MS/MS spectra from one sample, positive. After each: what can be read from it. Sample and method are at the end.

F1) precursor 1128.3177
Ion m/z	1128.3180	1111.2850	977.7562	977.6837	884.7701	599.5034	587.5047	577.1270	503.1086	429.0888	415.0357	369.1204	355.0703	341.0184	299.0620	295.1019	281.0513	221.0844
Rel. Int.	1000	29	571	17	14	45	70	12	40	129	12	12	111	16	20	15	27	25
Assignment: Reads as siloxane background ion. A better scan would help confirm this. It comes off at 605 s.

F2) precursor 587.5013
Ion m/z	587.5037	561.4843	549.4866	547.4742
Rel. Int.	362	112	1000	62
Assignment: [M+Na]+ of C36H68O4; a weak lead is 12-hydroxy stearic acid-C18:1, CCCCCCCCC=CCCCCCCCC(=O)OC(CCCCCC)CCCCCCCCCCC(=O)O or something close to it. Class: Fatty Acyls. It comes off at 607 s.
Chance of each structure for C36H68O4 [M+Na]+: 12-hydroxy stearic acid-C18:1, CCCCCCCCC=CCCCCCCCC(=O)OC(CCCCCC)CCCCCCCCCCC(=O)O: 11%; 10-[(Z)-octadec-9-enoyl]oxyoctadecanoic acid, CCCCCCCCC=CCCCCCCCC(=O)OC(CCCCCCCC)CCCCCCCCC(=O)O: 6%; FAHFA 36:1, CCCCCCCCC=CCCCCCCCC(=O)OC(CCCCCCCCC)CCCCCCCC(=O)O: 6%; 13-(9Z-octadecenoyloxy)-octadecanoate, CCCCCCCCC=CCCCCCCCC(=O)OC(CCCCC)CCCCCCCCCCCC(=O)O: 6%; 5-(9Z-octadecenoyloxy)-octadecanoate, CCCCCCCCC=CCCCCCCCC(=O)OC(CCCCCCCCCCCCC)CCCC(=O)O: 5%; other: 66%
Peaks: 587.5037 = precursor; 561.4843 = C34H66NaO4+ (C2H2 lost)

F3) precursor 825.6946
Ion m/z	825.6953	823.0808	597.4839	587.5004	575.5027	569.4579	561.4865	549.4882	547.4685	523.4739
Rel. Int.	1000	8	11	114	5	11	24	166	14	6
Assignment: Best ion formula, uncertain: C51H94NaO6+. It comes off at 607 s.
Peaks: 825.6953 = precursor; 597.4839 = C37H66NaO4+; 547.4685 = C33H64NaO4+

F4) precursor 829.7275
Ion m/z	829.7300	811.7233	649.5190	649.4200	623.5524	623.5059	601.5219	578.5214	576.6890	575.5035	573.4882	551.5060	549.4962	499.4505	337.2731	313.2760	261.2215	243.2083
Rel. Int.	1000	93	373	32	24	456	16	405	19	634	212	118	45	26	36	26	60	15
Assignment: Best ion formula, uncertain: C53H97O6+. It comes off at 609 s.

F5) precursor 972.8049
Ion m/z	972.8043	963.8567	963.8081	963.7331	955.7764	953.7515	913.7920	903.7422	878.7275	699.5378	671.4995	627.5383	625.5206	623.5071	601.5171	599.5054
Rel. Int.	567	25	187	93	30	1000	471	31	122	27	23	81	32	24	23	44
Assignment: Ion formula C63H106NO6+; adduct and structure open. A better scan would help confirm this. Much of the strong signal is not assigned to this ion. It comes off at 611 s.

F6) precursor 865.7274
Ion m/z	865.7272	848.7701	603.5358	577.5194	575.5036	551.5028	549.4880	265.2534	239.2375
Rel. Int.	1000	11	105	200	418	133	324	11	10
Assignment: Best ion formula, uncertain: C54H98NaO6+. It comes off at 617 s.
Peaks: 865.7272 = precursor; 603.5358 = C39H71O4+

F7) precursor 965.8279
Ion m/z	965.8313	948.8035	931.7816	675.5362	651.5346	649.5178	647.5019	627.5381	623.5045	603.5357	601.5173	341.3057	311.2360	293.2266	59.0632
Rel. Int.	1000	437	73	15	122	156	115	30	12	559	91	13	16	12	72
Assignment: Best ion formula, uncertain: C61H109N2O6+. It comes off at 618 s.
Peaks: 965.8313 = precursor; 948.8035 = C61H106NO6+ (NH3 lost); 931.7816 = C60H103N2O5+ (CH6O lost); 651.5346 = C43H71O4+; 647.5019 = C38H67N2O6+; 627.5381 = C41H71O4+; 603.5357 = C39H71O4+

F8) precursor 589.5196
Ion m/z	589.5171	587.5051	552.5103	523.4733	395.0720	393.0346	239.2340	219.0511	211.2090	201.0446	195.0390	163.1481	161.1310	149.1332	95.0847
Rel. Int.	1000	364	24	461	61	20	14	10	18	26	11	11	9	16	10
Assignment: Best ion formula, uncertain: C38H69O4+. It comes off at 619 s.
Peaks: 589.5171 = precursor; 523.4733 = C33H63O4+ (C5H6 lost)

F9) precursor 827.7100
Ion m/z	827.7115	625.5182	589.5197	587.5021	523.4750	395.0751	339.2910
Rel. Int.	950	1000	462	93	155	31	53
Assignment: Likely formula C51H96O6 ([M+Na]+, ion C51H96NaO6+). Class: Glycerolipids. A better scan would help confirm this. It comes off at 619 s.
Peaks: 827.7115 = precursor; 625.5182 = C39H70NaO4+; 523.4750 = C33H63O4+; 339.2910 = C21H39O3+

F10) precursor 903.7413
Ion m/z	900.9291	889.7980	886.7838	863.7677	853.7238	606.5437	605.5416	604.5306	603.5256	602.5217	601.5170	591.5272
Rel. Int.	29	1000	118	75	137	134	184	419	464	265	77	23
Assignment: Ion formula C57H100NaO6+; adduct and structure open. This ion alone may not settle the call. It comes off at 620 s.

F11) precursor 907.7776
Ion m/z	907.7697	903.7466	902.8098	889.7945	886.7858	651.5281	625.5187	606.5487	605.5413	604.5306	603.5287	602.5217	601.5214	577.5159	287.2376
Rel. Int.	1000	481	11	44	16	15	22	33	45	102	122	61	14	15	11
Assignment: Best ion formula, uncertain: C59H103O6+. It comes off at 620 s.

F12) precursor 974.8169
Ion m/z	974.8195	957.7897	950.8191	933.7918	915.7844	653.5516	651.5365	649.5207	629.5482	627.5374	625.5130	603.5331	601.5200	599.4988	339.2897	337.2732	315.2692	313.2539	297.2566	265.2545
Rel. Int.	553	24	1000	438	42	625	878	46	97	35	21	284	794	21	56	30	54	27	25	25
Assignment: Ion formula C63H108NO6+; adduct and structure open. Class: Glycerolipids. It comes off at 621 s.
Peaks: 974.8195 = precursor; 933.7918 = C61H105O6+ (C2H3N lost); 915.7844 = C61H103O5+ (C2H5NO lost); 653.5516 = C43H73O4+; 651.5365 = C43H71O4+; 649.5207 = C43H69O4+; 629.5482 = C41H73O4+; 603.5331 = C39H71O4+; 601.5200 = C39H69O4+; 339.2897 = C21H39O3+; 315.2692 = C22H35O+

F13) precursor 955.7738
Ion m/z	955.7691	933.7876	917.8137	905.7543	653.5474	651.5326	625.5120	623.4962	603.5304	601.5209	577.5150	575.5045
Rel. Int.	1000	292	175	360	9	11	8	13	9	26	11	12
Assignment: Likely formula C61H104O6 ([M+Na]+, ion C61H104NaO6+). It comes off at 623 s.

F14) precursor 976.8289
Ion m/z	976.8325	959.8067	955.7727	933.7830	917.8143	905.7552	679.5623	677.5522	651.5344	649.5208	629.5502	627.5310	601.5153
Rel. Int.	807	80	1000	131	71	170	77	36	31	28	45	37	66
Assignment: Best ion formula, uncertain: C63H110NO6+. It comes off at 623 s.

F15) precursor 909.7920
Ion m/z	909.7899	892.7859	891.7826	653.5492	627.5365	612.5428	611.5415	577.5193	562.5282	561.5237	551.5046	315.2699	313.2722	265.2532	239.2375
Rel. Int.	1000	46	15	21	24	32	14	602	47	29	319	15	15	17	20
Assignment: Best ion formula, uncertain: C59H105O6+. It comes off at 629 s.
Peaks: 909.7899 = precursor; 577.5193 = C37H69O4+; 561.5237 = C37H69O3+; 551.5046 = C35H67O4+

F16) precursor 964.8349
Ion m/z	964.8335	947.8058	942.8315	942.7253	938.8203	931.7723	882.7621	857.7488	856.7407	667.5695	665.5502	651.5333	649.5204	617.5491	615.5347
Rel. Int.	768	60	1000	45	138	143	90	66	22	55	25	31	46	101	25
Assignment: Best ion formula, uncertain: C62H110NO6+. Much of the strong signal is not assigned to this ion. It comes off at 630 s.

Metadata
Organism: Rattus norvegicus
Preparation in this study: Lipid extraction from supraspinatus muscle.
Sample metadata: health: rotator cuff tear; time: 0 days after surgery; setting: right shoulder; material: supraspinatus muscle
Title: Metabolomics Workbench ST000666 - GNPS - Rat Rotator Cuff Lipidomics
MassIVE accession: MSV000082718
